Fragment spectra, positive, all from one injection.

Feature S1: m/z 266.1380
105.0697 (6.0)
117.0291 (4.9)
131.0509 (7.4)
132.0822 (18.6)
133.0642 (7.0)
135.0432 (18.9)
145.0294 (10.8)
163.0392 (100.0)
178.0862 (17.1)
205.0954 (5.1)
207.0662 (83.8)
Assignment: Tentatively Caffeoylcholine, C[N+](C)(C)CCOC(=O)C=Cc1ccc(O)c(O)c1 (C14H20NO4, [M]+). Class: Cinnamic acids and derivatives. tR 67 s.
Chance of each structure for C14H20NO4 [M]+: 0.67 Caffeoylcholine, C[N+](C)(C)CCOC(=O)C=Cc1ccc(O)c(O)c1; 0.33 none of these
Peak assignments: 105.0697 C8H9+; 133.0642 C9H9O+; 135.0432 C8H7O2+; 145.0294 C9H5O2+; 163.0392 C9H7O3+; 178.0862 C10H12NO2+ loss of C4H8O2; 207.0662 C11H11O4+ loss of C3H9N

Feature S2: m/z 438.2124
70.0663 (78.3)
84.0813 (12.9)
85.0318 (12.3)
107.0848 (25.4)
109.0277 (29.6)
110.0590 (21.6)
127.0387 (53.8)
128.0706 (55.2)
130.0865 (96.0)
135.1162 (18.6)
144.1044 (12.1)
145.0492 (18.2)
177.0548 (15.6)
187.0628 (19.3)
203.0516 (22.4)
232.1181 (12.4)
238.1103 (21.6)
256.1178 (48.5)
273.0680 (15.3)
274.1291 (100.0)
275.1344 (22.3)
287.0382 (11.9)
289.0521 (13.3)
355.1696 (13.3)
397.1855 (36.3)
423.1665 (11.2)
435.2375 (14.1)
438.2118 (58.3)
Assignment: Ion formula probably C22H32NO8+. tR 244 s.
Peak assignments: 84.0813 C5H10N+; 107.0848 C8H11+; 109.0277 C6H5O2+; 127.0387 C6H7O3+; 128.0706 C6H10NO2+; 130.0865 C6H12NO2+; 135.1162 C10H15+; 145.0492 C6H9O4+; 177.0548 C10H9O3+; 187.0628 C11H9NO2+•; 232.1181 C10H18NO5+; 256.1178 C12H18NO5+; 274.1291 C12H20NO6+; 397.1855 C20H29O8+ loss of C2H3N; 438.2118 C22H32NO8+ precursor

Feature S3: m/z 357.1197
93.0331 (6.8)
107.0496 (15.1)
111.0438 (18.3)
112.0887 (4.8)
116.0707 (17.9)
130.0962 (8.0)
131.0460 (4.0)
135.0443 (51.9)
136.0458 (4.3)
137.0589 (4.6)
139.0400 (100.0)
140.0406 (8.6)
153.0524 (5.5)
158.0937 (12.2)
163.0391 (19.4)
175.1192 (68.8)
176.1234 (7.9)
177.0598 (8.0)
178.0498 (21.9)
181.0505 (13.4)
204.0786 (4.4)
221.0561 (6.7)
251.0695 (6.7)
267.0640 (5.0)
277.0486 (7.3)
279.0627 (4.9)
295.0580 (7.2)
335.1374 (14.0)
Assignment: Low-mass fragments fit 116.0707 C5H10NO2+, 111.0438 C6H7O2+, 107.0496 C7H7O+, 93.0331 C6H5O+. tR 188 s.

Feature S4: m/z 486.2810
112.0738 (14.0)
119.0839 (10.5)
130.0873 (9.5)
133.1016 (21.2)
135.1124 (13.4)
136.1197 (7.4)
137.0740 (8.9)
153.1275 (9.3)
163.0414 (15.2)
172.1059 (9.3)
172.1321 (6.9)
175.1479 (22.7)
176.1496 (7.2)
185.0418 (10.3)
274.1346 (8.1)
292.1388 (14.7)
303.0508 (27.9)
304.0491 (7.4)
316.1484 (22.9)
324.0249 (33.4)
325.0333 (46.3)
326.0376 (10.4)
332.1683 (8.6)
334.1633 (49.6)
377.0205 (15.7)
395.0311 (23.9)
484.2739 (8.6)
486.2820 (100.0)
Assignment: Low-mass fragments fit 153.1275 C10H17O+, 133.1016 C10H13+. tR 229 s.

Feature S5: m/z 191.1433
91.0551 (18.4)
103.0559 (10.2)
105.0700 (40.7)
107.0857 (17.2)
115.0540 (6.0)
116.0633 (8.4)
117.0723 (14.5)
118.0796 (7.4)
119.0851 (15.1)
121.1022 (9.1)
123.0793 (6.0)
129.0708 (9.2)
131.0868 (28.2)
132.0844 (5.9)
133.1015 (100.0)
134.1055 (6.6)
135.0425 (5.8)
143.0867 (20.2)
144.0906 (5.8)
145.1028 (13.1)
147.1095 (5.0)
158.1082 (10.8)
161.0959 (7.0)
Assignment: Ion formula probably C13H19O+. The call may need more than this one scan. tR 220 s.
Peak assignments: 91.0551 C7H7+; 105.0700 C8H9+ loss of C5H10O; 107.0857 C8H11+ loss of C5H8O; 119.0851 C9H11+ loss of C4H8O; 121.1022 C9H13+ loss of C4H6O; 129.0708 C10H9+ loss of C3H10O; 133.1015 C10H13+ loss of C3H6O; 158.1082 C12H14+•; 161.0959 C11H13O+ loss of C2H6

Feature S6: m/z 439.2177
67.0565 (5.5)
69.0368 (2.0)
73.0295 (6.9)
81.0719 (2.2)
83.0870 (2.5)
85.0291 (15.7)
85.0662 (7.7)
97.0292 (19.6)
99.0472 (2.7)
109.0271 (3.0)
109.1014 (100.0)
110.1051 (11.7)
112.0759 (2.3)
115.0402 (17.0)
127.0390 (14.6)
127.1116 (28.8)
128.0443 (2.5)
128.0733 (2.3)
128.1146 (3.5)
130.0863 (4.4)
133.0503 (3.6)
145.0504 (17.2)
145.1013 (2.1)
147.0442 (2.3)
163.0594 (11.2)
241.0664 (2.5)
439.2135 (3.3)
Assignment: Likely formula C19H34O11 ([M+H]+, ion C19H35O11+). Class: Fatty Acyls. tR 195 s.
Peak assignments: 73.0295 C3H5O2+; 85.0291 C4H5O2+; 97.0292 C5H5O2+; 109.1014 C8H13+; 127.0390 C6H7O3+; 127.1116 C8H15O+; 145.0504 C6H9O4+; 163.0594 C6H11O5+; 439.2135 C19H35O11+ precursor

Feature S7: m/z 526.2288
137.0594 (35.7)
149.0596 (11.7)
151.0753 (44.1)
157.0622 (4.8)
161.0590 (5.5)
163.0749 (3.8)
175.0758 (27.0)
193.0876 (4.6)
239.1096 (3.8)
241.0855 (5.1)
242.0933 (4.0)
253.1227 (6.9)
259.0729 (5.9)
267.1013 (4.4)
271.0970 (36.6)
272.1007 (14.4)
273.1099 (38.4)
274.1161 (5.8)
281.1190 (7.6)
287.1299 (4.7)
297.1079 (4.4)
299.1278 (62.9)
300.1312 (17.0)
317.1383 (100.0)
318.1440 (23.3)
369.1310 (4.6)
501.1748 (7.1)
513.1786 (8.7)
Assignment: [M+NH4]+ of C25H32O11; a weak lead is 4,7'-Epoxy-3'-methoxy-4',5,9,9'-lignanetetrol 9'-glucoside, COc1cc(C2Oc3c(O)cc(CCCO)cc3C2COC2OC(CO)C(O)C(O)C2O)ccc1O or something close to it. Class: 2-arylbenzofuran flavonoids. tR 210 s.
Chance of each structure for C25H32O11 [M+NH4]+: 0.28 4,7'-Epoxy-3'-methoxy-4',5,9,9'-lignanetetrol 9'-glucoside, COc1cc(C2Oc3c(O)cc(CCCO)cc3C2COC2OC(CO)C(O)C(O)C2O)ccc1O; 0.04 Massonianoside D, COc1cc(C2Oc3c(O)cc(CCCO)cc3C2CO)ccc1OC1OC(CO)C(O)C(O)C1O; 0.68 none of these
Peak assignments: 137.0594 C8H9O2+; 149.0596 C9H9O2+; 151.0753 C9H11O2+; 161.0590 C10H9O2+; 175.0758 C11H11O2+; 241.0855 C15H13O3+; 253.1227 C17H17O2+; 267.1013 C17H15O3+; 271.0970 C16H15O4+; 299.1278 C18H19O4+; 317.1383 C18H21O5+

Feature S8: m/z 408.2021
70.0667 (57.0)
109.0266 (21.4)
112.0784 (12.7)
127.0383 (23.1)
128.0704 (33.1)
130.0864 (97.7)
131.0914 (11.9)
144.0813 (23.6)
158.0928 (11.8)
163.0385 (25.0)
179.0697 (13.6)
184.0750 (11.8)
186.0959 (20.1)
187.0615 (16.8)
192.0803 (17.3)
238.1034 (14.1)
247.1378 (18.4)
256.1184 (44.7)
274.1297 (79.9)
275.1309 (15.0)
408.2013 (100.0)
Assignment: Low-mass fragments fit 158.0928 C6H12N3O2+, 144.0813 C10H10N+, 130.0864 C6H12NO2+, 128.0704 C6H10NO2+. tR 241 s.

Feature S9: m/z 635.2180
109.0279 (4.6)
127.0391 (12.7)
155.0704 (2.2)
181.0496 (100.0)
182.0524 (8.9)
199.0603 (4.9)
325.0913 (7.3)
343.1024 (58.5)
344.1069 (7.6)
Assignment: Ion formula probably C27H39O17+. tR 224 s.
Peak assignments: 109.0279 C6H5O2+; 127.0391 C6H7O3+; 181.0496 C9H9O4+; 199.0603 C9H11O5+; 325.0913 C15H17O8+; 343.1024 C15H19O9+

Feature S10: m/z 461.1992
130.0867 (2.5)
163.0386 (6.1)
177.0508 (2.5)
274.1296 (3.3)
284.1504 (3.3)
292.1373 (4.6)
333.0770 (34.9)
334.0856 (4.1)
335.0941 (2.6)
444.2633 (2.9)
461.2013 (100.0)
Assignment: Ion formula C19H34NaO11+; adduct and structure open. Another ion of the same compound would help confirm this. tR 195 s.

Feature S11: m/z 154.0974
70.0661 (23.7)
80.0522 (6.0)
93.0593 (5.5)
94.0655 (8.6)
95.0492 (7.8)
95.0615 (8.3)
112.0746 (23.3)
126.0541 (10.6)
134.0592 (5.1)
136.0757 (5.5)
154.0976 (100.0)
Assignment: Ion formula probably C7H12N3O+. The call may need more than this one scan. tR 20 s.

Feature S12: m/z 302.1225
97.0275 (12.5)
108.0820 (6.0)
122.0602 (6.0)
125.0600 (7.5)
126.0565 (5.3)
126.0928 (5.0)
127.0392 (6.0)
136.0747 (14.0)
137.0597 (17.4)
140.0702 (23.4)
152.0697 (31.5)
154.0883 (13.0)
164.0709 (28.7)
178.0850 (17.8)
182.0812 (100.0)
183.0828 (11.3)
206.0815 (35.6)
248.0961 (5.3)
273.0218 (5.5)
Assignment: Likely formula C13H19NO7 ([M+H]+, ion C13H20NO7+). tR 133 s.
Peak assignments: 122.0602 C7H8NO+; 125.0600 C7H9O2+; 127.0392 C6H7O3+; 137.0597 C8H9O2+; 140.0702 C7H10NO2+; 164.0709 C9H10NO2+; 182.0812 C9H12NO3+; 206.0815 C11H12NO3+ loss of C2H8O4

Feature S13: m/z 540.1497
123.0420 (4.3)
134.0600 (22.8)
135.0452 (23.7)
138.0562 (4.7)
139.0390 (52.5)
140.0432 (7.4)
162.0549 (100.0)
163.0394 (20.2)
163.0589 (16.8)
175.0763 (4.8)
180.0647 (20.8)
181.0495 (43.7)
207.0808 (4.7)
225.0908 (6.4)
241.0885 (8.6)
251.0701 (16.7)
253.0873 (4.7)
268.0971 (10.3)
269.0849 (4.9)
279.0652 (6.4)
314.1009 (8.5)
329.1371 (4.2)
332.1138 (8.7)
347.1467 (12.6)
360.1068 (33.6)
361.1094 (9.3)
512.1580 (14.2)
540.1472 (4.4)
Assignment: Ion formula probably C27H26NO11+. tR 189 s.
Peak assignments: 134.0600 C8H8NO+; 135.0452 C8H7O2+; 139.0390 C7H7O3+; 162.0549 C9H8NO2+; 163.0394 C9H7O3+; 175.0763 C11H11O2+; 180.0647 C9H10NO3+; 181.0495 C9H9O4+; 207.0808 C15H11O+; 225.0908 C15H13O2+; 251.0701 C16H11O3+; 268.0971 C16H14NO3+; 279.0652 C17H11O4+; 332.1138 C17H18NO6+; 540.1472 C27H26NO11+ precursor

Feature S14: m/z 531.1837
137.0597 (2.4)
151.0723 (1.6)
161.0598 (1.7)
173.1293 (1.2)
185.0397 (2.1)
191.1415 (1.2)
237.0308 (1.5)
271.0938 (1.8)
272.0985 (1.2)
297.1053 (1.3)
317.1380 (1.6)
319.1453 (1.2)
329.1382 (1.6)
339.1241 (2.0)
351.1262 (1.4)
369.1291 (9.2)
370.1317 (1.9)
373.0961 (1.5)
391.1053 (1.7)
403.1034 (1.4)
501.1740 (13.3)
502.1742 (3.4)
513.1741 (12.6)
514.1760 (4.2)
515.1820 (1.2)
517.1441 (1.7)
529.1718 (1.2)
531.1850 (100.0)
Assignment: [M+Na]+ of C25H32O11; a weak lead is 4,7'-Epoxy-3'-methoxy-4',5,9,9'-lignanetetrol 9'-glucoside, COc1cc(C2Oc3c(O)cc(CCCO)cc3C2COC2OC(CO)C(O)C(O)C2O)ccc1O or something close to it. Class: 2-arylbenzofuran flavonoids. Another ion of the same compound would help confirm this. tR 210 s.
Peak assignments: 137.0597 C8H9O2+; 151.0723 C7H12NaO2+; 161.0598 C10H9O2+; 191.1415 C11H20NaO+; 271.0938 C14H16NaO4+; 317.1380 C18H21O5+; 329.1382 C19H21O5+; 351.1262 C12H24NaO10+; 403.1034 C20H19O9+; 501.1740 C24H30NaO10+ loss of CH2O; 513.1741 C25H30NaO10+ loss of H2O; 531.1850 C25H32NaO11+ precursor

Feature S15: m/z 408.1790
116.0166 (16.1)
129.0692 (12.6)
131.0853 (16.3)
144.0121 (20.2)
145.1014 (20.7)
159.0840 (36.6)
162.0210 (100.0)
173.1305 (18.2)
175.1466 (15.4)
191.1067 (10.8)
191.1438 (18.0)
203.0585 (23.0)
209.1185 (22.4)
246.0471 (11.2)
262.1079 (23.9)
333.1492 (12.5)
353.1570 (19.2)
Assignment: Likely formula C16H29N3O7S ([M+H]+, ion C16H30N3O7S+). A better scan would help confirm this. tR 174 s.
Chance of each structure for C16H29N3O7S [M+H]+: 0.29 CCCC(CCO)SCC(NC(=O)CCC(N)C(=O)O)C(=O)NCC(=O)O; 0.71 none of these
Peak assignments: 116.0166 C4H6NOS+; 129.0692 C10H9+; 131.0853 C10H11+; 144.0121 C5H6NO2S+; 145.1014 C11H13+; 159.0840 C8H15OS+; 191.1067 C12H15O2+; 191.1438 C13H19O+; 203.0585 C11H9NO3+•; 262.1079 C14H16NO4+; 333.1492 C14H25N2O5S+ loss of C2H5NO2

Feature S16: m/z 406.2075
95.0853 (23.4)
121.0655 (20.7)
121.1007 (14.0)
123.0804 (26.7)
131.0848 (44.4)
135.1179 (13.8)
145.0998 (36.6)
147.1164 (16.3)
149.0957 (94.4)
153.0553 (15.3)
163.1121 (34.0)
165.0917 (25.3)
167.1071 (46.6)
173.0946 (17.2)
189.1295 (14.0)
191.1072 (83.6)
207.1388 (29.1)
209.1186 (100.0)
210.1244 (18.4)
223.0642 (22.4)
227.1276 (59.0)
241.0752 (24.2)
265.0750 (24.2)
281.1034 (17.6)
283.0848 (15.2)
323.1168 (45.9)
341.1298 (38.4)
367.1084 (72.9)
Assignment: Ion formula C18H32NO9+; adduct and structure open. tR 193 s.
Peak assignments: 95.0853 C7H11+; 121.0655 C8H9O+; 121.1007 C9H13+; 123.0804 C8H11O+; 131.0848 C10H11+; 135.1179 C10H15+; 147.1164 C11H15+; 149.0957 C10H13O+; 153.0553 C8H9O3+; 163.1121 C11H15O+; 165.0917 C10H13O2+; 167.1071 C10H15O2+; 191.1072 C12H15O2+; 207.1388 C13H19O2+; 227.1276 C12H19O4+

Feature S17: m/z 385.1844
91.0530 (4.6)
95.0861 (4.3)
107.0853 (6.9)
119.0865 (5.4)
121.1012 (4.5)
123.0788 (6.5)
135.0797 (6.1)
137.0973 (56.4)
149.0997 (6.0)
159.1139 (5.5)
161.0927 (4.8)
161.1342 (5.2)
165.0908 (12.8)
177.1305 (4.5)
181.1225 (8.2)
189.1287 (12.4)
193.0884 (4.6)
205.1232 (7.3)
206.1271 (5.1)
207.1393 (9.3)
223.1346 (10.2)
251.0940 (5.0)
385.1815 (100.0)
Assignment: Low-mass fragments fit 161.0927 C6H13N2O3+, 121.1012 C9H13+, 107.0853 C8H11+, 95.0861 C7H11+. tR 204 s.

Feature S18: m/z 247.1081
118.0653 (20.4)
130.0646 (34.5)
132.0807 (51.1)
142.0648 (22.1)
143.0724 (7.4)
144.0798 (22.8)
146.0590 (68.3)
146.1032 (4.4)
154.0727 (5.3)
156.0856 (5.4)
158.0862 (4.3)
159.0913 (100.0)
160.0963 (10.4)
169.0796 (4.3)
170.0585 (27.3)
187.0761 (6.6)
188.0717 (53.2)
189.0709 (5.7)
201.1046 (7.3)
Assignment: Likely N-Acetyltryptophan, CC(=O)NC(Cc1c[nH]c2ccccc12)C(=O)O (C13H14N2O3, [M+H]+). Class: Carboxylic acids and derivatives. tR 221 s.
Chance of each structure for C13H14N2O3 [M+H]+: 0.84 N-Acetyltryptophan, CC(=O)NC(Cc1c[nH]c2ccccc12)C(=O)O; 0.16 none of these
Peak assignments: 118.0653 C8H8N+ (*c1c[nH]c2ccccc12); 130.0646 C9H8N+ indolylmethyl (quinolinium); 132.0807 C9H10N+ (*Cc1c[nH]c2ccccc12); 142.0648 C10H8N+; 159.0913 C10H11N2+ tryptophan immonium; 187.0761 C12H11O2+ loss of CH4N2O; 188.0717 C11H10NO2+ (*C(Cc1c[nH]c2ccccc12)C(=O)O)

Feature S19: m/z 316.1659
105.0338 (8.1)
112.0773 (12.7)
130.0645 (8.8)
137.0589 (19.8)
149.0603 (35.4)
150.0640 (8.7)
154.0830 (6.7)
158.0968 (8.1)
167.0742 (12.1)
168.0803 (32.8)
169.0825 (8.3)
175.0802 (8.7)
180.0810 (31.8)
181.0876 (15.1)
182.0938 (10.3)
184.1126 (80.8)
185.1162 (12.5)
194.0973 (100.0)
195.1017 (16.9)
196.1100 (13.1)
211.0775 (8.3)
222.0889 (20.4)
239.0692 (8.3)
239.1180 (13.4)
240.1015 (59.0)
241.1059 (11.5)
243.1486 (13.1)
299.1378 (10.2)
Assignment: Likely formula C17H18N2O3 ([M+NH4]+, ion C17H22N3O3+). tR 185 s.
Peak assignments: 105.0338 C7H5O+; 130.0645 C9H8N+; 149.0603 C9H9O2+; 158.0968 C11H12N+; 168.0803 C12H10N+; 180.0810 C13H10N+; 182.0938 C10H14O3+•; 184.1126 C13H14N+; 194.0973 C14H12N+; 196.1100 C11H16O3+•; 239.1180 C15H15N2O+ loss of C2H7NO2; 240.1015 C15H14NO2+ loss of C2H8N2O; 243.1486 C15H19N2O+ loss of C2H3NO2

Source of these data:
Source given for the study: food metagenome
Acquired on: maXis
Run details: material: Simple truth organic basil leaves; method: dilution 1x
Title: GFOP - subsets - Qemistree
